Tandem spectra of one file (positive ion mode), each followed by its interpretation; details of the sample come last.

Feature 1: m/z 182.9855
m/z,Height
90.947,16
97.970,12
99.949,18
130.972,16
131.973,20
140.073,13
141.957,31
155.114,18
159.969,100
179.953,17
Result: Ion formula probably C9H4NaOS+. A better scan would help confirm this. Some main peaks are unassigned, so the spectrum may be mixed. RT = 11.2 min

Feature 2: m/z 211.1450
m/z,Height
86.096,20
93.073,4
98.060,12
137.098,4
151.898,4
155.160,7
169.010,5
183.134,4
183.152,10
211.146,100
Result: The ion is C11H19N2O2+. A better scan would help confirm this. RT = 11.4 min

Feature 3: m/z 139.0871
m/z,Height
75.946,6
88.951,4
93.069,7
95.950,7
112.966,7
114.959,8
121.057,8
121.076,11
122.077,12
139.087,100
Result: Ion formula probably C7H11N2O+. A better scan would help confirm this. RT = 11.5 min

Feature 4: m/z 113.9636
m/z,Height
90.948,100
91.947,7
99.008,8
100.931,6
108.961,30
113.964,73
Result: Likely inorganic or metal-containing ion. Estimated probability 0.80. RT = 11.5 min

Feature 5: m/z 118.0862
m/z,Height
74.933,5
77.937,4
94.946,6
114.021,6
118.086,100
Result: Ion formula probably C5H12NO2+. RT = 11.6 min

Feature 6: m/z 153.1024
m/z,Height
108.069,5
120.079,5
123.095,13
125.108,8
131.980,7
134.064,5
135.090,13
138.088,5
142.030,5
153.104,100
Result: Ion formula probably C8H13N2O+. RT = 11.3 min

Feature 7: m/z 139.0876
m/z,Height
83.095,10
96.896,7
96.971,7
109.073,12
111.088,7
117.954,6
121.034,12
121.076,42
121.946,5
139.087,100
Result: The ion is C7H11N2O+. A better scan would help confirm this. RT = 11.5 min

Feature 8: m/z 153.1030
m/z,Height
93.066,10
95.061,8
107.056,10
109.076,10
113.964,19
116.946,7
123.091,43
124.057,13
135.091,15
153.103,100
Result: Ion C8H13N2O+, likely [M+H]+ of C8H12N2O; structure open. RT = 11.2 min

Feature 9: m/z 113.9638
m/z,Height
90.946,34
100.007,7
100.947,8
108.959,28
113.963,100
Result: Likely inorganic or metal-containing ion. Estimated probability 0.80. RT = 11.2 min

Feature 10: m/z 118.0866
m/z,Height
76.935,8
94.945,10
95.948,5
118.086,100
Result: Ion formula probably C5H12NO2+. RT = 11.8 min

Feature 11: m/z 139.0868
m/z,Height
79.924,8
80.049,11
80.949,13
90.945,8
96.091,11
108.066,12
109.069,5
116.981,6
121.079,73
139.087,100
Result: The ion is C7H11N2O+. A better scan would help confirm this. RT = 11.5 min

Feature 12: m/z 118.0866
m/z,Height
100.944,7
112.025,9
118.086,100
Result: Ion formula probably C5H12NO2+. A better scan would help confirm this. RT = 11.8 min

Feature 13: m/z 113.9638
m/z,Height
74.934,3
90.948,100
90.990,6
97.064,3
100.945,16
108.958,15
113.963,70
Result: Likely iron adduct ion: FeC2H4NO+. Estimated probability 0.96. RT = 11.2 min

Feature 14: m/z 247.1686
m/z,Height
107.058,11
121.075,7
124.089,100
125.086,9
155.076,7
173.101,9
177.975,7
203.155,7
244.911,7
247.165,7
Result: Ion formula probably C16H23O2+. Estimated probability 0.68. RT = 11.9 min

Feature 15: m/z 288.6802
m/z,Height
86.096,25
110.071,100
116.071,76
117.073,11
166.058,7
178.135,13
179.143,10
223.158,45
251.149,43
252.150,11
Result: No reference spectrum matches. Formula: undetermined. Small ions: 86.096 C5H12N+. Possible markers: 86.096 (leucine or isoleucine immonium). RT = 11.2 min

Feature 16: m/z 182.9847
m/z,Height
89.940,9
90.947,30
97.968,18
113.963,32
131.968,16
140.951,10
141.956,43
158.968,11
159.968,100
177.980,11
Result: Likely inorganic or metal-containing ion. Estimated probability 0.80. RT = 10.8 min

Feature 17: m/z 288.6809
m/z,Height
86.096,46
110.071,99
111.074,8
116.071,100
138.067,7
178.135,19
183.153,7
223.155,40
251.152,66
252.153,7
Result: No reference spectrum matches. Formula: undetermined. Small ions: 86.096 C5H12N+. Possible markers: 86.096 (leucine or isoleucine immonium). RT = 11.2 min

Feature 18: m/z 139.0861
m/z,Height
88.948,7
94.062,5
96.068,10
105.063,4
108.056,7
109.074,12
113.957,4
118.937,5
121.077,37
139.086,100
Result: The ion is C7H11N2O+. A better scan would help confirm this. RT = 10.8 min

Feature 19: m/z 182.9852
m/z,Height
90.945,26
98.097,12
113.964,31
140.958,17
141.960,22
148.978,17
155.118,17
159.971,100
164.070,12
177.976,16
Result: Likely inorganic or metal-containing ion. A better scan would help confirm this. Estimated probability 0.78. RT = 11.2 min

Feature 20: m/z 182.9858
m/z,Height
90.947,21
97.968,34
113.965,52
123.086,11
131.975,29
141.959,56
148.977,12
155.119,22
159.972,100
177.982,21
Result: Ion formula probably C9H4NaOS+. A better scan would help confirm this. Some main peaks are unassigned, so the spectrum may be mixed. RT = 11.1 min

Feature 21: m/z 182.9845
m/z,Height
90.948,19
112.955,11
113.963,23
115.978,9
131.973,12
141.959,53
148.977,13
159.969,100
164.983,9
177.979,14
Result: Likely inorganic or metal-containing ion. Estimated probability 0.80. RT = 10.9 min

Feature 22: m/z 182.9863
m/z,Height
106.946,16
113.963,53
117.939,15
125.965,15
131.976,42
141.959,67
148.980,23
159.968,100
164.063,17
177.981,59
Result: Ion formula probably C9H4NaOS+. A better scan would help confirm this. Some main peaks are unassigned, so the spectrum may be mixed. RT = 11.1 min

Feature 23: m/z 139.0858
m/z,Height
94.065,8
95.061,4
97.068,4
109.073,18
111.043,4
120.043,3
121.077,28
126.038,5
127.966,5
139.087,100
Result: Ion formula probably C7H11N2O+. RT = 10.8 min

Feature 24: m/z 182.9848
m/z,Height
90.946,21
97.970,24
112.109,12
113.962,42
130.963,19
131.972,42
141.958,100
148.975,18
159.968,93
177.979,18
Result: Likely inorganic or metal-containing ion. Estimated probability 0.80. RT = 11.0 min

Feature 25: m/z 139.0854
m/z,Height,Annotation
80.004,6,
104.009,5,
108.066,5,
109.076,24,C6H9N2+ loss of CH2O
110.078,8,
118.942,8,
121.027,5,
121.074,38,C7H9N2+ loss of H2O
136.958,4,
139.085,100,C7H11N2O+ precursor
Result: Ion C7H11N2O+, likely [M+H]+ of C7H10N2O; structure open. A better scan would help confirm this. Estimated probability 0.80. RT = 10.8 min

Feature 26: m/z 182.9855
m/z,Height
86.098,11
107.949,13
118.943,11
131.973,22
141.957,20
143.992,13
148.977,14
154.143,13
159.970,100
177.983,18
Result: Likely inorganic or metal-containing ion. A better scan would help confirm this. Estimated probability 0.78. RT = 11.3 min

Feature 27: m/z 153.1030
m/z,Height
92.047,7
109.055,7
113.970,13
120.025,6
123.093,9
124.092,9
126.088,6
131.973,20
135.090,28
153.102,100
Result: Ion formula probably C8H13N2O+. A better scan would help confirm this. RT = 11.3 min

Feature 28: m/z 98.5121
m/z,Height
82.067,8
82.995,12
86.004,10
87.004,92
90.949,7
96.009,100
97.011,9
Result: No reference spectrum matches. Formula: undetermined. RT = 11.1 min

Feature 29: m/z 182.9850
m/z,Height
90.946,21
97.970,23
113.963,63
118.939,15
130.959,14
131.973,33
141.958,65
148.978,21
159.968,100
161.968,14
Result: Likely inorganic or metal-containing ion. A better scan would help confirm this. Estimated probability 0.78. RT = 10.8 min

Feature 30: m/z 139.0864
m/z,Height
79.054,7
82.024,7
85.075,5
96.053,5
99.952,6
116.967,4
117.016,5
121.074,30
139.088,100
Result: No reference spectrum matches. Formula candidates: C7H11N2O+ (score 0.86, explains 47%). The first would be C7H10N2O as [M+H]+. Assuming C7H11N2O+: assigned ions: 121.074 C7H9N2+, 85.075 C4H9N2+, 79.054 C6H7+. Precursor loses H2O to 121.074. RT = 11.5 min

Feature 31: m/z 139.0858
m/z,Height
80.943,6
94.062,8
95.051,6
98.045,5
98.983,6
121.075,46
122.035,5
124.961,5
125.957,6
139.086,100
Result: The ion is C7H11N2O+. A better scan would help confirm this. RT = 10.8 min

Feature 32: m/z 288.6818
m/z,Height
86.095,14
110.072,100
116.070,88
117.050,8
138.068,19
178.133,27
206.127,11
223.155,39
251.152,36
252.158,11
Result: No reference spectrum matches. Formula: undetermined. Small ions: 86.095 C5H12N+. RT = 11.2 min

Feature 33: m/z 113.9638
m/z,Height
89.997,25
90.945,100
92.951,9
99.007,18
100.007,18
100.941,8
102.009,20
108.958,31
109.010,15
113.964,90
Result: Likely inorganic or metal-containing ion. Estimated probability 0.80. RT = 11.6 min

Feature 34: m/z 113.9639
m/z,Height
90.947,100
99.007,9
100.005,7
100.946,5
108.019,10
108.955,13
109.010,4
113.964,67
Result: Likely iron adduct ion: FeC2H4NO+. Estimated probability 0.96. RT = 11.5 min

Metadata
Study organism: Escherichia coli
Instrument: maXis 4G
Study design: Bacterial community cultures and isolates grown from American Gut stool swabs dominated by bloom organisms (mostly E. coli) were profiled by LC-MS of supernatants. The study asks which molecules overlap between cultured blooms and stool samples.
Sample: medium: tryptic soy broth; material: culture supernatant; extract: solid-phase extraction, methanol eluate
Title: AMG Bloom Attack
Accession: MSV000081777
